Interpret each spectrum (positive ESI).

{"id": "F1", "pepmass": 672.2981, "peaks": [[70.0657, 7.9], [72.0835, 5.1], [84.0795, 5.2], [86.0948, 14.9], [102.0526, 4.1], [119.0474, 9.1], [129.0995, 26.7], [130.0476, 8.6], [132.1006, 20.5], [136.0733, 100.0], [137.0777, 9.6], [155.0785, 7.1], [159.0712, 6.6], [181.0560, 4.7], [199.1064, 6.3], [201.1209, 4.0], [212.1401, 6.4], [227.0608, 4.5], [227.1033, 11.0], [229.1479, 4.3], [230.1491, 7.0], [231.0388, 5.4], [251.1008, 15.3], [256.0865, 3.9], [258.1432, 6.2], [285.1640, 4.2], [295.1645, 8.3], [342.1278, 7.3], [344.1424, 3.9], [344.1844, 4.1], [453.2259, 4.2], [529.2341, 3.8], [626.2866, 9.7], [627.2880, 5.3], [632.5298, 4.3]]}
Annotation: Low-mass fragments fit 86.0948 C5H12N+, 84.0795 C5H10N+, 70.0657 C4H8N+. Retention time: 3.7 min.

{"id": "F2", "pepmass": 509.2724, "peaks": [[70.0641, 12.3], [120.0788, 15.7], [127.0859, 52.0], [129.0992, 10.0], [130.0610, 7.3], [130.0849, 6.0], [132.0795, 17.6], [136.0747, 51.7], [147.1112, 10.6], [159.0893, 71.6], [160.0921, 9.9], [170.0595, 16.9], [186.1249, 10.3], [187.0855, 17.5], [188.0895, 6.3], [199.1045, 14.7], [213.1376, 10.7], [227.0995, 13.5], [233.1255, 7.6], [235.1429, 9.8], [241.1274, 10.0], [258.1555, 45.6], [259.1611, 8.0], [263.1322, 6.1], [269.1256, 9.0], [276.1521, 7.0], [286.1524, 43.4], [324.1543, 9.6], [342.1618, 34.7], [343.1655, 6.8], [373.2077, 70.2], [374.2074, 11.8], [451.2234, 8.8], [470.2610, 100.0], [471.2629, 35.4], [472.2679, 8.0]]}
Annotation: Low-mass fragments fit 132.0795 C9H10N+, 70.0641 C4H8N+. Retention time: 3.2 min.

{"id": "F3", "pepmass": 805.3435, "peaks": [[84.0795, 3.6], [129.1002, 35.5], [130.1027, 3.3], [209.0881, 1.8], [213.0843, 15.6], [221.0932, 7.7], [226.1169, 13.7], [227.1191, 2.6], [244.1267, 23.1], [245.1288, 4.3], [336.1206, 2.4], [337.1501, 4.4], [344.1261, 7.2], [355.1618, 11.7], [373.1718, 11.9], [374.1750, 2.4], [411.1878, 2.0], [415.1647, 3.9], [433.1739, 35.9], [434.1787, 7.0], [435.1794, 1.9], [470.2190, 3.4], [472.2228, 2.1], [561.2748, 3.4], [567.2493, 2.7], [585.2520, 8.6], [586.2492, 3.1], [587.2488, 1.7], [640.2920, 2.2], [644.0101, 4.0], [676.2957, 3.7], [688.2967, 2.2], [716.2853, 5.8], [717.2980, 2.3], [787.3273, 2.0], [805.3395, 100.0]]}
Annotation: Losses from the precursor: C5H7NO3 to 676.2957. Low-mass fragments fit 84.0795 C5H10N+. Retention time: 2.2 min.

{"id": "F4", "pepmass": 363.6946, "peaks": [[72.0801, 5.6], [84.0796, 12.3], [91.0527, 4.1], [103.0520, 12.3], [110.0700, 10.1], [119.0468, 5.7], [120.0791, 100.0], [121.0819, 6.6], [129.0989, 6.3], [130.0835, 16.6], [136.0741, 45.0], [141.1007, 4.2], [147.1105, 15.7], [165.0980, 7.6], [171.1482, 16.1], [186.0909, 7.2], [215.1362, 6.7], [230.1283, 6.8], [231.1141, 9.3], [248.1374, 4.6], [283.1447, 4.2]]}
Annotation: Low-mass fragments fit 147.1105 C6H15N2O2+, 84.0796 C5H10N+, 72.0801 C4H10N+. Retention time: 3.1 min.

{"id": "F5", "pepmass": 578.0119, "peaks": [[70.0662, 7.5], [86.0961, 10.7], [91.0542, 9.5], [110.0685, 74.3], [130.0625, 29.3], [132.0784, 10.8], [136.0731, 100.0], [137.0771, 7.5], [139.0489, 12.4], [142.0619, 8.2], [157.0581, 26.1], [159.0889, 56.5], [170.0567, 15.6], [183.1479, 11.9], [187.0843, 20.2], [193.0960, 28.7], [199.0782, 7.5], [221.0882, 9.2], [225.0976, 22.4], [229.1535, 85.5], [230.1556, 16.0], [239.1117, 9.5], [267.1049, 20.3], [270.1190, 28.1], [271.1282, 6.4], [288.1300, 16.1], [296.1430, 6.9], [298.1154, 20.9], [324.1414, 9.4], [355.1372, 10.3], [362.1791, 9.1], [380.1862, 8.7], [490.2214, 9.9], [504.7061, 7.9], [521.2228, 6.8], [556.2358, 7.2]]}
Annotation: Low-mass fragments fit 91.0542 C7H7+, 86.0961 C5H12N+. Retention time: 3.7 min.

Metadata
Sample origin: Mus musculus
Mass spectrometer: impact
Method: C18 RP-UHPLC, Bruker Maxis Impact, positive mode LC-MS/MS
Tags: GNPS, Metabolomics, mus musculus
